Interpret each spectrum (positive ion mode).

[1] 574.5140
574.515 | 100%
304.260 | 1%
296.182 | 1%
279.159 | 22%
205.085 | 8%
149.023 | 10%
The ion is C35H69NNaO3+. Another ion of the same compound would help confirm this. Eluted at 7.8 min.

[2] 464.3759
464.372 | 100% C28H50NO4+ (precursor)
447.353 | 4%
447.115 | 12%
431.092 | 5%
431.077 | 2%
429.089 | 5%
382.402 | 2%
343.015 | 8%
342.022 | 3%
341.019 | 5%
223.066 | 4%
74.097 | 60% C4H12N+
Best ion formula, uncertain: C28H50NO4+. Class: Steroids and steroid derivatives. A better scan would help confirm this. (p = 0.75). Eluted at 7.9 min.

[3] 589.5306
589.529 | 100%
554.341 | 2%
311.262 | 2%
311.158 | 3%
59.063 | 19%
The ion is C37H69N2O3+. Another ion of the same compound would help confirm this. Eluted at 8.3 min.

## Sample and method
Method: positive mode QTOF
Run type: standard
Material: lipid standards
Data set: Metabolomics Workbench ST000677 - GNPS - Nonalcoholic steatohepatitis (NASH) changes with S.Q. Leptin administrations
